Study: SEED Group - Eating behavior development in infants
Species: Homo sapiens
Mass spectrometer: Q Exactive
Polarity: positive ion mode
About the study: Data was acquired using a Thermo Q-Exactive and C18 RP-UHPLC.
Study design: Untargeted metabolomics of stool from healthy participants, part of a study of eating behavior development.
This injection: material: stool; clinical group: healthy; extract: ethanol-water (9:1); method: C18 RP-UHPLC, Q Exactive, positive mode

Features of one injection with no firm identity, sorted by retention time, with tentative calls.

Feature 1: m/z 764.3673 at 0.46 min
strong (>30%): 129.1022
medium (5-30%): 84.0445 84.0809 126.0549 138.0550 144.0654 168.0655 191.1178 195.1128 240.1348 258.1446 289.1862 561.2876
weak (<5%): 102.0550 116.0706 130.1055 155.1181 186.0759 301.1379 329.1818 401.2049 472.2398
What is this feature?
Low-mass fragments fit 168.0655 C8H10NO3+, 144.0654 C6H10NO3+, 138.0550 C7H8NO2+, 129.1022 C6H13N2O+, 126.0549 C6H8NO2+, 84.0809 C5H10N+, 84.0445 C4H6NO+. Formula: undetermined. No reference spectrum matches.

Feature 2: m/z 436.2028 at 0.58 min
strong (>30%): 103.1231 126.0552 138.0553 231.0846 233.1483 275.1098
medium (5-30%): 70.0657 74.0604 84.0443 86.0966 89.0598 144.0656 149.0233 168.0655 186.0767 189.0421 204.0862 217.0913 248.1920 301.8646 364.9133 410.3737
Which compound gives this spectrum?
Low-mass fragments fit 168.0655 C8H10NO3+, 144.0656 C6H10NO3+, 138.0553 C7H8NO2+, 126.0552 C6H8NO2+, 103.1231 C5H15N2+, 89.0598 C4H9O2+, 86.0966 C5H12N+, 84.0443 C4H6NO+, 74.0604 C3H8NO+, 70.0657 C4H8N+. Formula: undetermined. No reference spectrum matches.

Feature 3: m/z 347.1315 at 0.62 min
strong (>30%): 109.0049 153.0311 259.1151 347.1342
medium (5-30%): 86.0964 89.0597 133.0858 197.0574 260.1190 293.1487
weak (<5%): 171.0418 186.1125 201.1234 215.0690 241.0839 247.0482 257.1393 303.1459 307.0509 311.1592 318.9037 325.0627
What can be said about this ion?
Low-mass fragments fit 89.0597 C4H9O2+, 86.0964 C5H12N+. Formula: undetermined. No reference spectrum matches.

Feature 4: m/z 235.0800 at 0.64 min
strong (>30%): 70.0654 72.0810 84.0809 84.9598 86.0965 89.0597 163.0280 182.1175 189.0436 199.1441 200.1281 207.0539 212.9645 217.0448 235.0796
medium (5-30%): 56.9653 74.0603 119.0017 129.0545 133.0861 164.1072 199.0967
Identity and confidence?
Low-mass fragments fit 164.1072 C10H14NO+, 129.0545 C6H9O3+, 89.0597 C4H9O2+, 84.0809 C5H10N+, 74.0603 C3H8NO+, 72.0810 C4H10N+, 70.0654 C4H8N+. Formula: undetermined. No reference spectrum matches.

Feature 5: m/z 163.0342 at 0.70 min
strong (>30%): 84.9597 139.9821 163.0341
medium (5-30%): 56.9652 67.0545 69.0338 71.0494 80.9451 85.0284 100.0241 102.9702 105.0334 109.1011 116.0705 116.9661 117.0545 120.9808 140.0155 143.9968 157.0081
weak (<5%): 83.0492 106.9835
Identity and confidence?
Low-mass fragments fit 85.0284 C4H5O2+. Formula: undetermined. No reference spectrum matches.

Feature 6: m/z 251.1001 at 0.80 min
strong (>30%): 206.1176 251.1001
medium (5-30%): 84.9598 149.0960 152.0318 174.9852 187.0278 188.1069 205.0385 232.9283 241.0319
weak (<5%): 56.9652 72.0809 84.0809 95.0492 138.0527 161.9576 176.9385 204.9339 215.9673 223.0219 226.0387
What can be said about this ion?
Best ion formula, uncertain: C10H16N2NaO4+. This ion alone may not settle the call.

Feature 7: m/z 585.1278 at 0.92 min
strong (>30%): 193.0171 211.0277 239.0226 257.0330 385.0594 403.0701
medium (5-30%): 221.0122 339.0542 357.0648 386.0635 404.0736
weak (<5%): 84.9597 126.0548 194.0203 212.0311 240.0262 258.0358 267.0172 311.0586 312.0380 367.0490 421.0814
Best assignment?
Ranked ion formulas (unconfirmed): C25H29O14S+ (score 0.10, explains 95%). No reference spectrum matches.

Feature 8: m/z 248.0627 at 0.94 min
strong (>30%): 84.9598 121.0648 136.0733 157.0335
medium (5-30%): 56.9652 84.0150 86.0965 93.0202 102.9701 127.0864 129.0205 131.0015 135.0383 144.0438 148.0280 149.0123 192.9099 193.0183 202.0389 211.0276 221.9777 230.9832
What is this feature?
Formula: undetermined. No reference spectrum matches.

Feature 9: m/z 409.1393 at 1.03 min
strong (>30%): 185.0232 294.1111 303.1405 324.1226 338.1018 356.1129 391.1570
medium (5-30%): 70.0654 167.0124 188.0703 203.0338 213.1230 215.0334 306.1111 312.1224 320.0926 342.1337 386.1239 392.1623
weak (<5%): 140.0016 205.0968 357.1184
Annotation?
Low-mass fragments fit 70.0654 C4H8N+. Ranked ion formulas (unconfirmed): C22H21N2O6+ (score 0.33, explains 75%). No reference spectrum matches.

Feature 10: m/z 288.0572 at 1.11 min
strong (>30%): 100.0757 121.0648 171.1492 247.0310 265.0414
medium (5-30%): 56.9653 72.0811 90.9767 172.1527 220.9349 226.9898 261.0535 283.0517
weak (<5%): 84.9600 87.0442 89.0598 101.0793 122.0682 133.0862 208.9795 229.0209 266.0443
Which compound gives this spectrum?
Low-mass fragments fit 72.0811 C4H10N+. Formula: undetermined. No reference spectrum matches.

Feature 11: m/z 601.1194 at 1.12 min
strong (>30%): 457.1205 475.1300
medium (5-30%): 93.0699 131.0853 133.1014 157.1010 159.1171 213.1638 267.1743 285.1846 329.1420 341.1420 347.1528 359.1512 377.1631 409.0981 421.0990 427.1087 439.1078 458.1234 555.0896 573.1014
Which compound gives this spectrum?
Low-mass fragments fit 159.1171 C12H15+, 157.1010 C12H13+, 131.0853 C10H11+, 93.0699 C7H9+. Formula: undetermined. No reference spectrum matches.

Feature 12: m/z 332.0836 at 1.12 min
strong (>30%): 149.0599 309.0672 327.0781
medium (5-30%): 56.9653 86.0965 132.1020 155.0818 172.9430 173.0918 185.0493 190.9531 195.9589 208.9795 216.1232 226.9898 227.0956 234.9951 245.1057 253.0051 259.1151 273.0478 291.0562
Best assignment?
Low-mass fragments fit 173.0918 C7H13N2O3+, 86.0965 C5H12N+. Formula: undetermined. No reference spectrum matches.

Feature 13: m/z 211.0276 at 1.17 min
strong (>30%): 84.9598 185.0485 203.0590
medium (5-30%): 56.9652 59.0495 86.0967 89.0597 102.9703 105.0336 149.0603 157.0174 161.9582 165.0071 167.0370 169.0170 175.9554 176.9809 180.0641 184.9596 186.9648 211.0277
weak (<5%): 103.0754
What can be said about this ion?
Precursor loses CO2 to 167.0370. Low-mass fragments fit 89.0597 C4H9O2+, 59.0495 C3H7O+. Formula: undetermined. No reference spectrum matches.

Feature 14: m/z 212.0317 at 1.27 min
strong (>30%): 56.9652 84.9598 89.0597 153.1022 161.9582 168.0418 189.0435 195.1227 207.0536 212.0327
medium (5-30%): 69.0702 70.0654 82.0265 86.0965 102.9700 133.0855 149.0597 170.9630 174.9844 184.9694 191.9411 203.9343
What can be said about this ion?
Ion formula C10H7NNaO3+; adduct and structure open. This ion alone may not settle the call. Much of the strong signal is not assigned to this ion.

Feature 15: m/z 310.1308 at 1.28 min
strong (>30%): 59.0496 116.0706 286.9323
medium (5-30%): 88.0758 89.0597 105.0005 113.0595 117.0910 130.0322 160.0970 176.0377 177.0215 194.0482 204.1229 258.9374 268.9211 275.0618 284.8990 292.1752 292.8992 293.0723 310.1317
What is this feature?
Low-mass fragments fit 160.0970 C7H14NO3+, 117.0910 C6H13O2+, 116.0706 C5H10NO2+, 89.0597 C4H9O2+, 88.0758 C4H10NO+, 59.0496 C3H7O+. Formula: undetermined. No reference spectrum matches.
